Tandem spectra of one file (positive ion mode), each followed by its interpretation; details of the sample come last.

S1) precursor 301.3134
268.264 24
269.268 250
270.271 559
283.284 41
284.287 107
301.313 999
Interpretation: Precursor loses NH3 to 284.287, CH5N to 270.271. No confident formula. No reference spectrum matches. tR 7.3 min.

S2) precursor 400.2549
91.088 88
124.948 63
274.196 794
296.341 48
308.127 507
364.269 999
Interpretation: Composition C23H40Cl2N+; not identified further. This scan alone may not settle the call. Some main peaks are unassigned, so the spectrum may be mixed. tR 7.6 min.

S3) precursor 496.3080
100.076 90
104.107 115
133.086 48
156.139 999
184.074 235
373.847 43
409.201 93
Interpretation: Candidate ion formulas, none certain: C30H42NO5+ 0.71. If C30H42NO5+: assigned ions: 409.201 C25H29O5+, 156.139 C9H18NO+, 104.107 C5H14NO+, 100.076 C5H10NO+. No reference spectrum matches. tR 8.3 min.

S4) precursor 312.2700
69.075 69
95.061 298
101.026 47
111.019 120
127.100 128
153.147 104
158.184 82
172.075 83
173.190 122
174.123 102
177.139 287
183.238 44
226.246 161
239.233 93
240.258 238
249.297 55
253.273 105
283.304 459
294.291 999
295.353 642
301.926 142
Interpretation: Small ions: 111.019 C4H3N2O2+, 95.061 C5H7N2+. No confident formula. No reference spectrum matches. tR 13.1 min.

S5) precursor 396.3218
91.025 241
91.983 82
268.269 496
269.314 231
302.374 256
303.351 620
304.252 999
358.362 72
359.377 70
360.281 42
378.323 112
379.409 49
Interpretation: Tentative composition C25H45ClN+. What was isolated is the M+2 isotope of that ion. tR 9.3 min.

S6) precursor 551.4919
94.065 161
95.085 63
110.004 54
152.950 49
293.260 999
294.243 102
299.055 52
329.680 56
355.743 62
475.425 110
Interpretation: Small ions: 94.065 C6H8N+. Candidate ion formulas, none certain: C35H64N2NaO+ 0.20. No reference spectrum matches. tR 12.3 min.

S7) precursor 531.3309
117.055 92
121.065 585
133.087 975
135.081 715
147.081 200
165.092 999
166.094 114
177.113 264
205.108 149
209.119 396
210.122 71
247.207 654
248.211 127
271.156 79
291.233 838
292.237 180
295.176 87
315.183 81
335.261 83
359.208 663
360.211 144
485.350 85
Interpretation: Small ions: 165.092 C10H13O2+, 135.081 C9H11O+, 133.087 C6H13O3+, 121.065 C8H9O+, 117.055 C5H9O3+. Commonly read as 133.087 (polyethylene glycol unit), though other structures fit. No confident formula. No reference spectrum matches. tR 7.1 min.

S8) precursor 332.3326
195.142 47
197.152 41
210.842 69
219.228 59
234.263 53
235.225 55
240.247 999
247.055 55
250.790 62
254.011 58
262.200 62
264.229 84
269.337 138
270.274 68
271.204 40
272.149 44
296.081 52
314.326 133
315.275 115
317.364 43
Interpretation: Composition C23H42N+; not identified further. This scan alone may not settle the call. Some main peaks are unassigned, so the spectrum may be mixed. tR 13.3 min.

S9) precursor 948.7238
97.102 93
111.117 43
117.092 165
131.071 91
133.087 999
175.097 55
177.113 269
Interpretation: Tentatively CCCCCCCCCCCCCCCCCCOCCOCCOCCOCCOCCOCCOCCOCCOCCOCCOCCOCCOCCOCCOCCO or a related isomer (C48H98O16, [M+NH4]+). Class: Organooxygen compounds. tR 11.3 min.
Fragment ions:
- 97.102: C7H13+
- 111.117: C8H15+
- 117.092: C6H13O2+
- 131.071: C6H11O3+
- 133.087: C6H13O3+
- 175.097: C8H15O4+
- 177.113: C8H17O4+
Candidates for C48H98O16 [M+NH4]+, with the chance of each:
- CCCCCCCCCCCCCCCCCCOCCOCCOCCOCCOCCOCCOCCOCCOCCOCCOCCOCCOCCOCCOCCO, p=0.60
- none of these, p=0.40

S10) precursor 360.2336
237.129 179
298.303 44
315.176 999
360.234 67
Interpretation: Tentative composition C25H30NO+. tR 8.2 min.
Fragment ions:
- 237.129: C17H17O+
- 315.176: C23H23O+
- 360.234: precursor

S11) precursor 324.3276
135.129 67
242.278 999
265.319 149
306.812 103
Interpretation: Composition C21H42NO+; not identified further. This scan alone may not settle the call. Some main peaks are unassigned, so the spectrum may be mixed. tR 11.5 min.

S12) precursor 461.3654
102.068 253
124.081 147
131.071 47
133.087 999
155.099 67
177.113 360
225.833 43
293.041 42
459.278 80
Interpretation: Small ions: 133.087 C6H13O3+. Commonly read as 133.087 (polyethylene glycol unit), though other structures fit. Candidate ion formulas, none certain: C29H49O4+ 0.18. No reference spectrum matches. tR 11.5 min.

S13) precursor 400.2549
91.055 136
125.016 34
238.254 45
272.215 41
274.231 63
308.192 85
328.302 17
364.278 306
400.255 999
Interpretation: Likely formula C23H39Cl2N ([M+H]+, ion C23H40Cl2N+). tR 6.9 min.
Fragment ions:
- 91.055: C7H7+
- 125.016: C7H6Cl+
- 238.254: C16H32N+
- 272.215: C16H31ClN+
- 274.231: C16H33ClN+
- 308.192: C16H32Cl2N+
- 364.278: C23H39ClN+
- 400.255: precursor

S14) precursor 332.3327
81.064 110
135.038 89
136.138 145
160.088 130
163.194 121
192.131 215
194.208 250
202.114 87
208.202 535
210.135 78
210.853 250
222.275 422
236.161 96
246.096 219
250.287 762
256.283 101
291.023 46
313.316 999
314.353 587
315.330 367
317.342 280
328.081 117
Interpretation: Composition C23H42N+; not identified further. This scan alone may not settle the call. Some main peaks are unassigned, so the spectrum may be mixed. tR 12.5 min.

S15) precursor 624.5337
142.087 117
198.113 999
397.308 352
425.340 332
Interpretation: Candidate ion formulas, none certain: C36H70N3O5+ 0.55. If C36H70N3O5+: peaks explained: 425.340 C24H45N2O4+, 397.308 C22H41N2O4+, 198.113 C10H16NO3+, 142.087 C7H12NO2+. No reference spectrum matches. tR 13.4 min.

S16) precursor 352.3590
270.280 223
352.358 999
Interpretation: Composition C23H46NO+; not identified further. This scan alone may not settle the call. tR 13.4 min.
Fragment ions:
- 270.280: C17H36NO+
- 352.358: precursor
Candidates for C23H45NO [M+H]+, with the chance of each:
- N-cyclohexylheptadecanamide, CCCCCCCCCCCCCCCCC(=O)NC1CCCCC1, p=0.11
- none of these, p=0.89

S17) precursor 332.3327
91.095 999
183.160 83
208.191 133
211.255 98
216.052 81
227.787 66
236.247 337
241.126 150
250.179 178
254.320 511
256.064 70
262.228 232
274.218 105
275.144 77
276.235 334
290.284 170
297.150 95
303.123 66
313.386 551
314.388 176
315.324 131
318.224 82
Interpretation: Composition C23H42N+; not identified further. This scan alone may not settle the call. Some main peaks are unassigned, so the spectrum may be mixed. tR 11.9 min.

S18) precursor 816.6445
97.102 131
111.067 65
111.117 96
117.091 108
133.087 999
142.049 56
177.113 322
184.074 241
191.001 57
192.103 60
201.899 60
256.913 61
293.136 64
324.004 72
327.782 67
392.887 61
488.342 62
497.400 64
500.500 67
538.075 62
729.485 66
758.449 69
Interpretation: Tentatively CCCCCCCCCCCCCCCCCCOCCOCCOCCOCCOCCOCCOCCOCCOCCOCCOCCOCCO or a related isomer (C42H86O13, [M+NH4]+). tR 12.0 min.
Fragment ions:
- 97.102: C7H13+
- 111.117: C8H15+
- 117.091: C6H13O2+
- 133.087: C6H13O3+
- 177.113: C8H17O4+
- 184.074: C9H12O4+•
- 192.103: C11H14NO2+
Candidates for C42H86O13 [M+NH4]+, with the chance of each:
- CCCCCCCCCCCCCCCCCCOCCOCCOCCOCCOCCOCCOCCOCCOCCOCCOCCOCCO, p=0.11
- CCCCCCCCCCCCOCCOCCOCCOCCOCCOCCOCCOCCOCCOCCOCCOCCOCCCCCC, p=0.04
- CCCCCCCCCCCCCOCCOCCOCCOCCOCCOCCOCCOCCOCCOCCOCCOCCOCCCCC, p=0.04
- CCCCCCCCCOCCOCCOCCOCCOCCOCCOCCOCCOCCOCCOCCOCCOCCCCCCCCC, p=0.03
- none of these, p=0.78

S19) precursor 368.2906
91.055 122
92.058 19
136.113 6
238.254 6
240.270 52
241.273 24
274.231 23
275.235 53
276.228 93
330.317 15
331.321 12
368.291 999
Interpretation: Small ions: 136.113 C9H14N+, 91.055 C7H7+. Commonly read as 91.055 (benzyl or tropylium), though other structures fit. No confident formula. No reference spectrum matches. tR 7.4 min.

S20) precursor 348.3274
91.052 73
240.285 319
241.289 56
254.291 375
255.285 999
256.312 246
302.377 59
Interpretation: Tentative composition C23H42NO+. Some main peaks are unassigned, so the spectrum may be mixed. tR 7.4 min.

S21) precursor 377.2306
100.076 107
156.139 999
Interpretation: Small ions: 156.139 C9H18NO+, 100.076 C5H10NO+. No confident formula. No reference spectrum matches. tR 8.9 min.

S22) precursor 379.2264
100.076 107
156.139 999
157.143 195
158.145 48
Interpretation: Small ions: 156.139 C9H18NO+, 100.076 C5H10NO+. No confident formula. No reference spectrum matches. tR 8.9 min.

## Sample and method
Sample origin: Homo sapiens
Instrument: LTQ Orbitrap Velos
This injection: material: cells; treatment: GFP plasmid; strain: HEK293T; time: 48 h
Title: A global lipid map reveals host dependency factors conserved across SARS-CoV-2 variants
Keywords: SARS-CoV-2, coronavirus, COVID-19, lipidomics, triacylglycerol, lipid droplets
